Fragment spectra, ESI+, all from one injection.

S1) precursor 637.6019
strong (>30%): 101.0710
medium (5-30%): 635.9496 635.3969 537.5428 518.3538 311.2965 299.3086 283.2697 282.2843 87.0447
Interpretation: Reads as inorganic or metal-containing ion. This scan alone may not settle the call. (p = 0.75). Retention time: 10.5 min.

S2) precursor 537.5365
strong (>30%): 537.5365 [C34H69N2O2+ (precursor)] 282.2797 [C18H36NO+]
medium (5-30%): 299.3067 [C18H39N2O+] 283.2834 281.2947 [C18H37N2+]
weak (<5%): 300.3128 284.2852
Interpretation: [M+H]+ of C34H68N2O2; a weak lead is N-[2-(hexadecanoylamino)ethyl]hexadecanamide, CCCCCCCCCCCCCCCC(=O)NCCNC(=O)CCCCCCCCCCCCCCC or something close to it. Class: Fatty Acyls. (p = 0.68). Retention time: 10.5 min.
Structure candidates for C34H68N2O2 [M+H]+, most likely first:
N-[2-(hexadecanoylamino)ethyl]hexadecanamide, CCCCCCCCCCCCCCCC(=O)NCCNC(=O)CCCCCCCCCCCCCCC 68%
something else 32%

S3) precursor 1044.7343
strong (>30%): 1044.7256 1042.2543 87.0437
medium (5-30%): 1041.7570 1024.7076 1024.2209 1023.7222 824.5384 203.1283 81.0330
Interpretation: Small ions: 87.0437 C4H7O2+. Formula: undetermined. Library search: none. Retention time: 10.4 min.

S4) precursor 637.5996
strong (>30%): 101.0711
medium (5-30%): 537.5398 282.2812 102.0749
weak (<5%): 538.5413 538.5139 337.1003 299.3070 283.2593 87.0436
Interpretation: Reads as inorganic or metal-containing ion. This scan alone may not settle the call. (p = 0.78). Retention time: 10.5 min.

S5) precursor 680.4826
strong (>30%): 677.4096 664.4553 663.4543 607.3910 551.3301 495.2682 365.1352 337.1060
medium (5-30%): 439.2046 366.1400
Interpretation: [M+NH4]+ of C42H63O4P, probably Tris(2,4-di-tert-butylphenyl)phosphate, CC(C)(C)c1ccc(OP(=O)(Oc2ccc(C(C)(C)C)cc2C(C)(C)C)Oc2ccc(C(C)(C)C)cc2C(C)(C)C)c(C(C)(C)C)c1. Retention time: 10.3 min.

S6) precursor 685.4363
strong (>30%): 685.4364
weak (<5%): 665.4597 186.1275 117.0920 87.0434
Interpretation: Best ion formula, uncertain: C42H63NaO4P+. Another ion of the same compound would help confirm this. Retention time: 10.3 min.

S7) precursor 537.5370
strong (>30%): 537.5381 [C34H69N2O2+ (precursor)] 282.2793 [C18H36NO+]
medium (5-30%): 299.3061 [C18H39N2O+] 283.2848 281.2963 [C18H37N2+]
weak (<5%): 300.3101
Interpretation: [M+H]+ of C34H68N2O2; a weak lead is N-[2-(hexadecanoylamino)ethyl]hexadecanamide, CCCCCCCCCCCCCCCC(=O)NCCNC(=O)CCCCCCCCCCCCCCC or something close to it. (p = 0.68). Retention time: 10.4 min.
Structure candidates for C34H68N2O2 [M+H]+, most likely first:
N-[2-(hexadecanoylamino)ethyl]hexadecanamide, CCCCCCCCCCCCCCCC(=O)NCCNC(=O)CCCCCCCCCCCCCCC 68%
something else 32%

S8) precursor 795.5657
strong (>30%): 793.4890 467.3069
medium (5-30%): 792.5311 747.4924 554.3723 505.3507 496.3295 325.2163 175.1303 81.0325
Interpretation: Formula: undetermined. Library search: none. Retention time: 10.3 min.

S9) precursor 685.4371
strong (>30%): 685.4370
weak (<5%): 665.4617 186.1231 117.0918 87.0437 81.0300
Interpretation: Best ion formula, uncertain: C42H63NaO4P+. Another ion of the same compound would help confirm this. Retention time: 10.3 min.

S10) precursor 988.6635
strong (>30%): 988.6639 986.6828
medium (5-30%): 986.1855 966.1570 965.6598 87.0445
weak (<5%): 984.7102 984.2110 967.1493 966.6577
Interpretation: Small ions: 87.0445 C4H7O2+. Formula: undetermined. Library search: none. Retention time: 10.0 min.

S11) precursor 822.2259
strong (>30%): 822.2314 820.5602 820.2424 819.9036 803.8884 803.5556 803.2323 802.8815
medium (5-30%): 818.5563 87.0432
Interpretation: Small ions: 87.0432 C4H7O2+. Formula: undetermined. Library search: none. Retention time: 10.5 min.

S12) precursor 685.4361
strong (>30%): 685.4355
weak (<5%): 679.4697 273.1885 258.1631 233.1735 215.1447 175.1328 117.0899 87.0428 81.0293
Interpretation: Best ion formula, uncertain: C42H63NaO4P+. Another ion of the same compound would help confirm this. Retention time: 10.2 min.

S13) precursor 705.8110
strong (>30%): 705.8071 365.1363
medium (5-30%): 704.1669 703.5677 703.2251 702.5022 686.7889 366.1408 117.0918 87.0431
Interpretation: Small ions: 117.0918 C6H13O2+, 87.0431 C4H7O2+. Formula: undetermined. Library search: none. Retention time: 10.4 min.

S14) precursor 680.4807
strong (>30%): 664.4559 663.4531 [C42H64O4P+ loss of NH3] 607.3896 [C38H56O4P+ loss of C4H11N] 551.3268 [C34H48O4P+] 495.2654 [C30H40O4P+] 439.2021 [C26H32O4P+] 365.1341
medium (5-30%): 496.2716 383.1425 337.1051
Interpretation: [M+NH4]+ of C42H63O4P, probably Tris(2,4-di-tert-butylphenyl)phosphate, CC(C)(C)c1ccc(OP(=O)(Oc2ccc(C(C)(C)C)cc2C(C)(C)C)Oc2ccc(C(C)(C)C)cc2C(C)(C)C)c(C(C)(C)C)c1. Class: Organic phosphoric acids and derivatives. (p = 0.79). Retention time: 10.3 min.
Structure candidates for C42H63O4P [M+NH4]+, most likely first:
Tris(2,4-di-tert-butylphenyl)phosphate, CC(C)(C)c1ccc(OP(=O)(Oc2ccc(C(C)(C)C)cc2C(C)(C)C)Oc2ccc(C(C)(C)C)cc2C(C)(C)C)c(C(C)(C)C)c1 79%
something else 21%

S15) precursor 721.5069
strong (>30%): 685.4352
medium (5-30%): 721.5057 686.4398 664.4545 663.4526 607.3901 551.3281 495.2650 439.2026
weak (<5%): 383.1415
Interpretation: Best ion formula, uncertain: C44H70N2O4P+. Another ion of the same compound would help confirm this. Some main peaks are unassigned, so the spectrum may be mixed. Retention time: 10.3 min.

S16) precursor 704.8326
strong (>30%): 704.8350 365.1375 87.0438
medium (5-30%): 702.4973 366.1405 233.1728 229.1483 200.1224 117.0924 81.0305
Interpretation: Small ions: 87.0438 C4H7O2+. Formula: undetermined. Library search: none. Retention time: 10.5 min.

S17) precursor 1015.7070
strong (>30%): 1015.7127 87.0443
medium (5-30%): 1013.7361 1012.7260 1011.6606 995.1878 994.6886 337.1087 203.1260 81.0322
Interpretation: Small ions: 87.0443 C4H7O2+. Formula: undetermined. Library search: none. Retention time: 10.2 min.

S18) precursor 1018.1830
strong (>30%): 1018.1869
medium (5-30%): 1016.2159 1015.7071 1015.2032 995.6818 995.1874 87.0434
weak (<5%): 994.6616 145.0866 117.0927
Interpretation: Small ions: 145.0866 C7H13O3+, 87.0434 C4H7O2+. Formula: undetermined. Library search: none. Retention time: 10.2 min.

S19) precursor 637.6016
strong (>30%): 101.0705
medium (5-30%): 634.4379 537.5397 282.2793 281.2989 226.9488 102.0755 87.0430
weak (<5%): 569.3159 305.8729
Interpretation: Reads as inorganic or metal-containing ion. This scan alone may not settle the call. (p = 0.72). Retention time: 10.4 min.

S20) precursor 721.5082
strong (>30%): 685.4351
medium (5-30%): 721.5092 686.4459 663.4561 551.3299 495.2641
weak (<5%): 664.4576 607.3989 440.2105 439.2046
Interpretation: Best ion formula, uncertain: C44H70N2O4P+. Another ion of the same compound would help confirm this. Some main peaks are unassigned, so the spectrum may be mixed. Retention time: 10.3 min.

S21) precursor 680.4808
strong (>30%): 664.4587 [C42H65O4P+•] 663.4545 [C42H64O4P+ loss of NH3] 607.3931 [C38H56O4P+ loss of C4H11N] 551.3262 [C34H48O4P+] 495.2658 [C30H40O4P+] 439.2042 [C26H32O4P+] 365.1359
medium (5-30%): 665.4584 337.1026 327.0783
Interpretation: [M+NH4]+ of C42H63O4P, probably Tris(2,4-di-tert-butylphenyl)phosphate, CC(C)(C)c1ccc(OP(=O)(Oc2ccc(C(C)(C)C)cc2C(C)(C)C)Oc2ccc(C(C)(C)C)cc2C(C)(C)C)c(C(C)(C)C)c1. (p = 0.79). Retention time: 10.3 min.
Structure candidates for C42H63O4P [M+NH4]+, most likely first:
Tris(2,4-di-tert-butylphenyl)phosphate, CC(C)(C)c1ccc(OP(=O)(Oc2ccc(C(C)(C)C)cc2C(C)(C)C)Oc2ccc(C(C)(C)C)cc2C(C)(C)C)c(C(C)(C)C)c1 79%
something else 21%

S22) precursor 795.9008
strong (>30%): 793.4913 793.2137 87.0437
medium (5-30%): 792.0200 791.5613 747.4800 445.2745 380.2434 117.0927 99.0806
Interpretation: Small ions: 99.0806 C6H11O+, 87.0437 C4H7O2+. Formula: undetermined. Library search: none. Retention time: 10.1 min.

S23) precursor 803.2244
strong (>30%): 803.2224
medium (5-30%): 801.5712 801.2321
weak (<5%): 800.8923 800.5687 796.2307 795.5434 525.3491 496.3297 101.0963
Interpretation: Small ions: 101.0963 C6H13O+. Formula: undetermined. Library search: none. Retention time: 10.4 min.

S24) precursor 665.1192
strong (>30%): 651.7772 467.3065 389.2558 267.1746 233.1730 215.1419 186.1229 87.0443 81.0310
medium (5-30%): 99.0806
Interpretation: Small ions: 99.0806 C6H11O+, 87.0443 C4H7O2+. Formula: undetermined. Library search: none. Retention time: 10.0 min.

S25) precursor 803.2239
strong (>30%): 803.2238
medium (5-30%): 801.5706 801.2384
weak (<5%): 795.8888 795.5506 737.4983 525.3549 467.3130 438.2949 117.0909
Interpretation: Formula: undetermined. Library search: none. Retention time: 10.4 min.

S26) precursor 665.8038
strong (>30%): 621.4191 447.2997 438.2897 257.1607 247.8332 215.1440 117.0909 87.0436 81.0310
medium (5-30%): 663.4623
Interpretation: Reads as inorganic or metal-containing ion. This scan alone may not settle the call. (p = 0.78). Retention time: 10.0 min.

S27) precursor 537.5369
strong (>30%): 537.5380 [C34H69N2O2+ (precursor)] 282.2799 [C18H36NO+]
medium (5-30%): 300.3116 299.3068 [C18H39N2O+] 283.2830 281.2950 [C18H37N2+]
weak (<5%): 284.2840
Interpretation: [M+H]+ of C34H68N2O2; a weak lead is N-[2-(hexadecanoylamino)ethyl]hexadecanamide, CCCCCCCCCCCCCCCC(=O)NCCNC(=O)CCCCCCCCCCCCCCC or something close to it. (p = 0.68). Retention time: 10.4 min.
Structure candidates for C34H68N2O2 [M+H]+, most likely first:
N-[2-(hexadecanoylamino)ethyl]hexadecanamide, CCCCCCCCCCCCCCCC(=O)NCCNC(=O)CCCCCCCCCCCCCCC 68%
something else 32%

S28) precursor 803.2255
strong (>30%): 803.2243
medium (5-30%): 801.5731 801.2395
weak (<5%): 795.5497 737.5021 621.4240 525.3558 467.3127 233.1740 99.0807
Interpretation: Best ion formula, uncertain: C34H43O22+. Another ion of the same compound would help confirm this. Retention time: 10.5 min.

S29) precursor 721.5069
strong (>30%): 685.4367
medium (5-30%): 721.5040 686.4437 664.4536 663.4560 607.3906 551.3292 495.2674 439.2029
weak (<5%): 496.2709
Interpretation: Best ion formula, uncertain: C44H70N2O4P+. Another ion of the same compound would help confirm this. Some main peaks are unassigned, so the spectrum may be mixed. Retention time: 10.3 min.

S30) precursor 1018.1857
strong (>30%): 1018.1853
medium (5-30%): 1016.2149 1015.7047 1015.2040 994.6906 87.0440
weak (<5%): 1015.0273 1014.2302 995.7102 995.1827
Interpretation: Small ions: 87.0440 C4H7O2+. Formula: undetermined. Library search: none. Retention time: 10.2 min.

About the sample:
Species: Homo sapiens
Instrument: maXis
Sample: material: feces
Data set: Danone fermentation study
Tags: fecal, fermentation, fermented foods
